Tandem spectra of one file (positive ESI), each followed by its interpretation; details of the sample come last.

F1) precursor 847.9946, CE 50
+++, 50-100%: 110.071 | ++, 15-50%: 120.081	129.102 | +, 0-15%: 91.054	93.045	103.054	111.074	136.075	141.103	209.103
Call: Fragments with one fitting formula: 136.075 C8H10NO+, 129.102 C6H13N2O+, 120.081 C8H10N+, 110.071 C5H8N3+, 103.054 C8H7+, 93.045 C5H5N2+, 91.054 C7H7+. Commonly read as 120.081 (phenylalanine immonium), 110.071 (histidine immonium), though other structures fit. The spectrum may be mixed. RT 992 s.

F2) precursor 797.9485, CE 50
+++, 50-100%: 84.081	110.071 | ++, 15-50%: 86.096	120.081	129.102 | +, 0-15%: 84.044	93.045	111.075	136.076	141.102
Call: Fragments with one fitting formula: 141.102 C7H13N2O+, 136.076 C8H10NO+, 129.102 C6H13N2O+, 120.081 C8H10N+, 110.071 C5H8N3+, 93.045 C5H5N2+, 86.096 C5H12N+, 84.081 C5H10N+, 84.044 C4H6NO+. Commonly read as 120.081 (phenylalanine immonium), 110.071 (histidine immonium), 86.096 (leucine or isoleucine immonium), though other structures fit. The spectrum may be mixed. RT 993 s.

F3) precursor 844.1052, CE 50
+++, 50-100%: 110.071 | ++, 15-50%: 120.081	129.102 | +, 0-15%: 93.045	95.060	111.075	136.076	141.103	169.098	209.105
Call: Fragments with one fitting formula: 141.103 C7H13N2O+, 136.076 C8H10NO+, 129.102 C6H13N2O+, 120.081 C8H10N+, 110.071 C5H8N3+, 93.045 C5H5N2+. Commonly read as 120.081 (phenylalanine immonium), 110.071 (histidine immonium), though other structures fit. The spectrum may be mixed. RT 993 s.

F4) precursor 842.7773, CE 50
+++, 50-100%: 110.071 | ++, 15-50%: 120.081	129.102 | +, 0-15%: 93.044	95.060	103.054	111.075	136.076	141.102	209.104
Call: Fragments with one fitting formula: 141.102 C7H13N2O+, 136.076 C8H10NO+, 129.102 C6H13N2O+, 120.081 C8H10N+, 110.071 C5H8N3+, 103.054 C8H7+, 95.060 C5H7N2+, 93.044 C5H5N2+. Commonly read as 120.081 (phenylalanine immonium), 110.071 (histidine immonium), though other structures fit. The spectrum may be mixed. RT 996 s.

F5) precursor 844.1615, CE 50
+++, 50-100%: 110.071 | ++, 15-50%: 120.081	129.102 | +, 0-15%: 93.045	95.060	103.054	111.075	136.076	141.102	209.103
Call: Fragments with one fitting formula: 141.102 C7H13N2O+, 136.076 C8H10NO+, 129.102 C6H13N2O+, 120.081 C8H10N+, 110.071 C5H8N3+, 103.054 C8H7+, 95.060 C5H7N2+, 93.045 C5H5N2+. Commonly read as 120.081 (phenylalanine immonium), 110.071 (histidine immonium), though other structures fit. The spectrum may be mixed. RT 997 s.

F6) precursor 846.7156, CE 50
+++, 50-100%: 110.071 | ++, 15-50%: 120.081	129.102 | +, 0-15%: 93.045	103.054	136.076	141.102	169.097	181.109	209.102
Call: Fragments with one fitting formula: 141.102 C7H13N2O+, 136.076 C8H10NO+, 129.102 C6H13N2O+, 120.081 C8H10N+, 110.071 C5H8N3+, 103.054 C8H7+, 93.045 C5H5N2+. Commonly read as 120.081 (phenylalanine immonium), 110.071 (histidine immonium), though other structures fit. The spectrum may be mixed. RT 997 s.

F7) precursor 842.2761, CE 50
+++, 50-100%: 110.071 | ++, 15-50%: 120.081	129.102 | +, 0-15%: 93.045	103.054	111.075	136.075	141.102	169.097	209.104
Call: Fragments with one fitting formula: 169.097 C8H13N2O2+, 141.102 C7H13N2O+, 136.075 C8H10NO+, 129.102 C6H13N2O+, 120.081 C8H10N+, 110.071 C5H8N3+, 103.054 C8H7+, 93.045 C5H5N2+. Commonly read as 120.081 (phenylalanine immonium), 110.071 (histidine immonium), though other structures fit. The spectrum may be mixed. RT 998 s.

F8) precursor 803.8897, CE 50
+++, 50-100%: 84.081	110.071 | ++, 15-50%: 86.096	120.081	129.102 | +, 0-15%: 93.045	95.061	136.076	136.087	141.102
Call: Fragments with one fitting formula: 141.102 C7H13N2O+, 136.087 C7H10N3+, 136.076 C8H10NO+, 129.102 C6H13N2O+, 120.081 C8H10N+, 110.071 C5H8N3+, 93.045 C5H5N2+, 86.096 C5H12N+, 84.081 C5H10N+. Commonly read as 120.081 (phenylalanine immonium), 110.071 (histidine immonium), 86.096 (leucine or isoleucine immonium), though other structures fit. RT 1000 s.

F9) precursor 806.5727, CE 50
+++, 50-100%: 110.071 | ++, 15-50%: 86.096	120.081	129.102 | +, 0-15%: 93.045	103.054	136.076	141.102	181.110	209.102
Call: Fragments with one fitting formula: 141.102 C7H13N2O+, 136.076 C8H10NO+, 129.102 C6H13N2O+, 120.081 C8H10N+, 110.071 C5H8N3+, 103.054 C8H7+, 93.045 C5H5N2+, 86.096 C5H12N+. Commonly read as 120.081 (phenylalanine immonium), 110.071 (histidine immonium), 86.096 (leucine or isoleucine immonium), though other structures fit. The spectrum may be mixed. RT 1001 s.

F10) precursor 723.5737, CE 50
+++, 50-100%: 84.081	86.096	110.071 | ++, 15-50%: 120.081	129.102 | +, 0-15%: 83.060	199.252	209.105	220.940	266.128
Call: Fragments with one fitting formula: 129.102 C6H13N2O+, 120.081 C8H10N+, 110.071 C5H8N3+, 86.096 C5H12N+, 84.081 C5H10N+, 83.060 C4H7N2+. Commonly read as 120.081 (phenylalanine immonium), 110.071 (histidine immonium), 86.096 (leucine or isoleucine immonium), though other structures fit. RT 1002 s.

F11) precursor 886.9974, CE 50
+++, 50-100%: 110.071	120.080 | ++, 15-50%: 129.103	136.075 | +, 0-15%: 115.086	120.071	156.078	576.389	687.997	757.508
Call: Fragments with one fitting formula: 136.075 C8H10NO+, 129.103 C6H13N2O+, 120.080 C8H10N+, 115.086 C5H11N2O+, 110.071 C5H8N3+. Commonly read as 136.075 (tyrosine immonium), 120.080 (phenylalanine immonium), 110.071 (histidine immonium), though other structures fit. RT 1002 s.

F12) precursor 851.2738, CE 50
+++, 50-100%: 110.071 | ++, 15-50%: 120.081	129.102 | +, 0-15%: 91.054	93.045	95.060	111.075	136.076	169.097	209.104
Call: Fragments with one fitting formula: 136.076 C8H10NO+, 129.102 C6H13N2O+, 120.081 C8H10N+, 110.071 C5H8N3+, 95.060 C5H7N2+, 93.045 C5H5N2+, 91.054 C7H7+. Commonly read as 120.081 (phenylalanine immonium), 110.071 (histidine immonium), though other structures fit. The spectrum may be mixed. RT 1002 s.

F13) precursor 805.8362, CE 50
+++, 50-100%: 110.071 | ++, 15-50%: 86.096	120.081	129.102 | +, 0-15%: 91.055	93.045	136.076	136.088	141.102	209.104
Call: Fragments with one fitting formula: 141.102 C7H13N2O+, 136.076 C8H10NO+, 129.102 C6H13N2O+, 120.081 C8H10N+, 110.071 C5H8N3+, 93.045 C5H5N2+, 91.055 C7H7+, 86.096 C5H12N+. Commonly read as 120.081 (phenylalanine immonium), 110.071 (histidine immonium), 86.096 (leucine or isoleucine immonium), though other structures fit. RT 1002 s.

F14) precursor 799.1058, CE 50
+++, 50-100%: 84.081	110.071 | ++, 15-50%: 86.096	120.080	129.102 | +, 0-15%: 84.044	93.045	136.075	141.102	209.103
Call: Fragments with one fitting formula: 141.102 C7H13N2O+, 136.075 C8H10NO+, 129.102 C6H13N2O+, 120.080 C8H10N+, 110.071 C5H8N3+, 93.045 C5H5N2+, 86.096 C5H12N+, 84.081 C5H10N+, 84.044 C4H6NO+. Commonly read as 120.080 (phenylalanine immonium), 110.071 (histidine immonium), 86.096 (leucine or isoleucine immonium), though other structures fit. RT 1003 s.

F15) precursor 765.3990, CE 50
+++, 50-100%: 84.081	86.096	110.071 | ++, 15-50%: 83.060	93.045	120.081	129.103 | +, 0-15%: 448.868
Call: Fragments with one fitting formula: 120.081 C8H10N+, 110.071 C5H8N3+, 93.045 C5H5N2+, 86.096 C5H12N+, 84.081 C5H10N+, 83.060 C4H7N2+. Commonly read as 120.081 (phenylalanine immonium), 110.071 (histidine immonium), 86.096 (leucine or isoleucine immonium), though other structures fit. RT 1003 s.

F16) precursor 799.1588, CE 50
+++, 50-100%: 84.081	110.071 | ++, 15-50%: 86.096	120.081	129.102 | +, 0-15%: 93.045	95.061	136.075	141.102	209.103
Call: Fragments with one fitting formula: 141.102 C7H13N2O+, 136.075 C8H10NO+, 129.102 C6H13N2O+, 120.081 C8H10N+, 110.071 C5H8N3+, 93.045 C5H5N2+, 86.096 C5H12N+, 84.081 C5H10N+. Commonly read as 120.081 (phenylalanine immonium), 110.071 (histidine immonium), 86.096 (leucine or isoleucine immonium), though other structures fit. The spectrum may be mixed. RT 1004 s.

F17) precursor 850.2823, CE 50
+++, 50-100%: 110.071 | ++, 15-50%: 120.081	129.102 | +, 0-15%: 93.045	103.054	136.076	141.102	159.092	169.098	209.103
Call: Fragments with one fitting formula: 159.092 C10H11N2+, 141.102 C7H13N2O+, 136.076 C8H10NO+, 129.102 C6H13N2O+, 120.081 C8H10N+, 110.071 C5H8N3+, 103.054 C8H7+, 93.045 C5H5N2+. Commonly read as 120.081 (phenylalanine immonium), 110.071 (histidine immonium), though other structures fit. RT 1004 s.

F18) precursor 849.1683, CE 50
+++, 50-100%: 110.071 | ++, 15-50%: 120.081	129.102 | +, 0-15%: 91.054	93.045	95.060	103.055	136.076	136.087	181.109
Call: Fragments with one fitting formula: 136.076 C8H10NO+, 129.102 C6H13N2O+, 120.081 C8H10N+, 110.071 C5H8N3+, 95.060 C5H7N2+, 93.045 C5H5N2+. Commonly read as 120.081 (phenylalanine immonium), 110.071 (histidine immonium), though other structures fit. The spectrum may be mixed. RT 1004 s.

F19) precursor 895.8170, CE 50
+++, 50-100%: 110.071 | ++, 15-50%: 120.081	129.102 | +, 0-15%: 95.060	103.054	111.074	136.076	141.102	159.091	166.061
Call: Fragments with one fitting formula: 136.076 C8H10NO+, 129.102 C6H13N2O+, 120.081 C8H10N+, 110.071 C5H8N3+, 103.054 C8H7+, 95.060 C5H7N2+. Commonly read as 120.081 (phenylalanine immonium), 110.071 (histidine immonium), though other structures fit. The spectrum may be mixed. RT 1004 s.

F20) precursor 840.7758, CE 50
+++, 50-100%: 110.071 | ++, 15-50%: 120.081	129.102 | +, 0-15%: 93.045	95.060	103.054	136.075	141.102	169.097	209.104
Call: Fragments with one fitting formula: 141.102 C7H13N2O+, 136.075 C8H10NO+, 129.102 C6H13N2O+, 120.081 C8H10N+, 110.071 C5H8N3+, 103.054 C8H7+, 93.045 C5H5N2+. Commonly read as 120.081 (phenylalanine immonium), 110.071 (histidine immonium), though other structures fit. The spectrum may be mixed. RT 1006 s.

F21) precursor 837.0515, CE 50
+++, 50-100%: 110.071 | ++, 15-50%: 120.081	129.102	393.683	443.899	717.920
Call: Fragments with one fitting formula: 129.102 C6H13N2O+, 110.071 C5H8N3+. Commonly read as 110.071 (histidine immonium), though other structures fit. The spectrum may be mixed. RT 1010 s.

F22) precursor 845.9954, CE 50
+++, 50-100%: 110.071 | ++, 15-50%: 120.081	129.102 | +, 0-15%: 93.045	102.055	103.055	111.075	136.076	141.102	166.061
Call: Fragments with one fitting formula: 141.102 C7H13N2O+, 136.076 C8H10NO+, 129.102 C6H13N2O+, 120.081 C8H10N+, 110.071 C5H8N3+, 103.055 C8H7+, 93.045 C5H5N2+. Commonly read as 120.081 (phenylalanine immonium), 110.071 (histidine immonium), though other structures fit. The spectrum may be mixed. RT 1010 s.

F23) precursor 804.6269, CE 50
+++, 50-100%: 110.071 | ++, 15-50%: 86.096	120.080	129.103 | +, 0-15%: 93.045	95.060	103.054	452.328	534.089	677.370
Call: Fragments with one fitting formula: 129.103 C6H13N2O+, 120.080 C8H10N+, 110.071 C5H8N3+, 103.054 C8H7+, 95.060 C5H7N2+, 93.045 C5H5N2+, 86.096 C5H12N+. Commonly read as 120.080 (phenylalanine immonium), 110.071 (histidine immonium), 86.096 (leucine or isoleucine immonium), though other structures fit. RT 1011 s.

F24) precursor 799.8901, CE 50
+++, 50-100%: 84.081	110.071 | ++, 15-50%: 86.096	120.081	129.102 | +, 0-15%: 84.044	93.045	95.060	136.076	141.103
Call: Fragments with one fitting formula: 141.103 C7H13N2O+, 136.076 C8H10NO+, 129.102 C6H13N2O+, 120.081 C8H10N+, 110.071 C5H8N3+, 95.060 C5H7N2+, 93.045 C5H5N2+, 86.096 C5H12N+, 84.081 C5H10N+, 84.044 C4H6NO+. Commonly read as 120.081 (phenylalanine immonium), 110.071 (histidine immonium), 86.096 (leucine or isoleucine immonium), though other structures fit. The spectrum may be mixed. RT 1012 s.

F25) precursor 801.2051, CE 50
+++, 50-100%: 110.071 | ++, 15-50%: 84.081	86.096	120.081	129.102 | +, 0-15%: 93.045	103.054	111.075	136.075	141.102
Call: Fragments with one fitting formula: 141.102 C7H13N2O+, 136.075 C8H10NO+, 129.102 C6H13N2O+, 120.081 C8H10N+, 110.071 C5H8N3+, 103.054 C8H7+, 93.045 C5H5N2+, 86.096 C5H12N+, 84.081 C5H10N+. Commonly read as 120.081 (phenylalanine immonium), 110.071 (histidine immonium), 86.096 (leucine or isoleucine immonium), though other structures fit. RT 1013 s.

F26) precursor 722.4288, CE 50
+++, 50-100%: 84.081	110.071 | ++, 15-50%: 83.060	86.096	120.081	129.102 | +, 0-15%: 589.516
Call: Fragments with one fitting formula: 129.102 C6H13N2O+, 120.081 C8H10N+, 110.071 C5H8N3+, 86.096 C5H12N+, 84.081 C5H10N+, 83.060 C4H7N2+. Commonly read as 120.081 (phenylalanine immonium), 110.071 (histidine immonium), 86.096 (leucine or isoleucine immonium), though other structures fit. The spectrum may be mixed. RT 1013 s.

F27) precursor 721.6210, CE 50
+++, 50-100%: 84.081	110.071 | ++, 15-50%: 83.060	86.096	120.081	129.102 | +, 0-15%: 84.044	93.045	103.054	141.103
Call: Fragments with one fitting formula: 129.102 C6H13N2O+, 120.081 C8H10N+, 110.071 C5H8N3+, 103.054 C8H7+, 93.045 C5H5N2+, 86.096 C5H12N+, 84.081 C5H10N+, 84.044 C4H6NO+, 83.060 C4H7N2+. Commonly read as 120.081 (phenylalanine immonium), 110.071 (histidine immonium), 86.096 (leucine or isoleucine immonium), though other structures fit. RT 1014 s.

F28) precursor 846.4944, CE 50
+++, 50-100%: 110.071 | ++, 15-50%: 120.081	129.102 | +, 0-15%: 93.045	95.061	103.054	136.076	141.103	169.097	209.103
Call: Fragments with one fitting formula: 169.097 C8H13N2O2+, 136.076 C8H10NO+, 129.102 C6H13N2O+, 120.081 C8H10N+, 110.071 C5H8N3+, 103.054 C8H7+, 93.045 C5H5N2+. Commonly read as 120.081 (phenylalanine immonium), 110.071 (histidine immonium), though other structures fit. RT 1014 s.

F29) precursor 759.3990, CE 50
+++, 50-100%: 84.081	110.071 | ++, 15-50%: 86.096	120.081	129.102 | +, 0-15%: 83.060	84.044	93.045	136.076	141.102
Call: Ion formula probably C31H55N10O12+. The call may need more than this one scan. (p = 0.68) The spectrum may be mixed. RT 1017 s.
Peak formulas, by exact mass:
  m/z 83.060 C4H7N2+
  m/z 84.044 C4H6NO+
  m/z 84.081 C5H10N+
  m/z 86.096 C5H12N+
  m/z 93.045 C5H5N2+
  m/z 110.071 C5H8N3+
  m/z 120.081 C8H10N+
  m/z 129.102 C6H13N2O+
  m/z 136.076 C8H10NO+
  m/z 141.102 C7H13N2O+

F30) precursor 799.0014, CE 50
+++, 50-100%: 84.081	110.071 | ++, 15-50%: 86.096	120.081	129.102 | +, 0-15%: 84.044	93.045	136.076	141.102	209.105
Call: Fragments with one fitting formula: 141.102 C7H13N2O+, 136.076 C8H10NO+, 129.102 C6H13N2O+, 120.081 C8H10N+, 110.071 C5H8N3+, 93.045 C5H5N2+, 86.096 C5H12N+, 84.081 C5H10N+, 84.044 C4H6NO+. Commonly read as 120.081 (phenylalanine immonium), 110.071 (histidine immonium), 86.096 (leucine or isoleucine immonium), though other structures fit. The spectrum may be mixed. RT 1017 s.

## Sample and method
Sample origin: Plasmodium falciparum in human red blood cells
Acquired on: Thermo Orbitrap Exploris 240
Run details: health: infected; dose: 41 µM; time: 12 h; material: red blood cells; strain: PfD7-GFP; chromatography: HILIC; Atlantis Premier BEH Z-HILIC (100 x 2.1mm, 1.7um)
Project: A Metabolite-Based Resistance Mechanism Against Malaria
